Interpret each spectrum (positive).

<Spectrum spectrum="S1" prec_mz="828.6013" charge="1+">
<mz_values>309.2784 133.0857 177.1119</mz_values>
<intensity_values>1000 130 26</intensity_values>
<ion>"C20H37O2+" "C6H13O3+" ""</ion>
</Spectrum>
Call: [M+NH4]+ of C42H82O14; a weak lead is CCCCCCCCC=CCCCCCCCC(=O)OCCOCCOCCOCCOCCOCCOCCOCCOCCOCCOCCOCCO or something close to it. Retention time: 23.5 min.
Possible structures for C42H82O14 [M+NH4]+ (probability): CCCCCCCCC=CCCCCCCCC(=O)OCCOCCOCCOCCOCCOCCOCCOCCOCCOCCOCCOCCO, p=0.30 | CCCCCCCCC=CCCCCCCCC(=O)C(O)COCCOCCOCCOCCOCCOCCOCCOCCOCCOCCOCCO, p=0.13 | not listed, p=0.57

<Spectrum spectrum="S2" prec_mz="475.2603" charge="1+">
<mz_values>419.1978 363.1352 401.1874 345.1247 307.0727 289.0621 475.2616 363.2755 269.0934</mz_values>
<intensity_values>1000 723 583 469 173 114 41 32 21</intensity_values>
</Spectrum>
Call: Precursor loses C4H8 to 419.1978. Formula candidates: C27H40O5P+ 0.36; C26H39N2O4S+ 0.29. Retention time: 23.6 min.

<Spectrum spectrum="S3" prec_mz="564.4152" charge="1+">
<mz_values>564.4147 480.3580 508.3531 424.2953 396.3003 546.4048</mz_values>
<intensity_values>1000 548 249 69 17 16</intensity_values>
<ion>"C35H54N3O3+ precursor" "C30H46N3O2+" "C31H46N3O3+" "C26H38N3O2+" "" ""</ion>
</Spectrum>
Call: Best ion formula, uncertain: C35H54N3O3+. Retention time: 23.6 min.

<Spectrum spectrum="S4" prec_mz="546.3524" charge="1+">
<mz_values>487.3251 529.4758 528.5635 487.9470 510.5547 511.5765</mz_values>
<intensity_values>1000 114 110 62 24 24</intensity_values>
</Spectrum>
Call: Best ion formula, uncertain: C26H54NNaO7P+. This scan alone may not settle the call. Much of the strong signal is not assigned to this ion. Retention time: 23.6 min.

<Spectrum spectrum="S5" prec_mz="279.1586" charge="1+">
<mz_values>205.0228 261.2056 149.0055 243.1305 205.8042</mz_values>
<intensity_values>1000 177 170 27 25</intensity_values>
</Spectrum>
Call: Composition C16H23O4+; not identified further. This scan alone may not settle the call. Much of the strong signal is not assigned to this ion. Retention time: 23.7 min.

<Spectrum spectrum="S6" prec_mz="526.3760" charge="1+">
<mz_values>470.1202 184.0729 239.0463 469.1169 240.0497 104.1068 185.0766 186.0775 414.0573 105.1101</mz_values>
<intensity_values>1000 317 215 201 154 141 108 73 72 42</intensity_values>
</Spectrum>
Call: Best ion formula, uncertain: C26H55NO7P+. What was isolated is the M+2 isotope of that ion. Retention time: 23.7 min.

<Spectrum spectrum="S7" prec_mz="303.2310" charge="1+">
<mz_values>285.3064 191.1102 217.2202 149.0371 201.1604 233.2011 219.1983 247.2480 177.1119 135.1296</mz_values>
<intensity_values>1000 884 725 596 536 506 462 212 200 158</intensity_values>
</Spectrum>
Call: Composition C20H31O2+; not identified further. This scan alone may not settle the call. Much of the strong signal is not assigned to this ion. Retention time: 23.8 min.

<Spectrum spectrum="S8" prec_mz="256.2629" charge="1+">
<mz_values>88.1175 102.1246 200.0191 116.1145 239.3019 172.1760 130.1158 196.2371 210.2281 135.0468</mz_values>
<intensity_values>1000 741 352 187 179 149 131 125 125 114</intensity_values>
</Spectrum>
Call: Best ion formula, uncertain: C16H34NO+. This scan alone may not settle the call. Much of the strong signal is not assigned to this ion. Retention time: 23.8 min.

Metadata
Organism or sample type: Homo sapiens
Mass spectrometer: LTQ Orbitrap Velos
Method: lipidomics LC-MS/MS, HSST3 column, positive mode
Time: 48 h
Material: primary lung fibroblasts
Treatment: mock infection (control)
Dataset: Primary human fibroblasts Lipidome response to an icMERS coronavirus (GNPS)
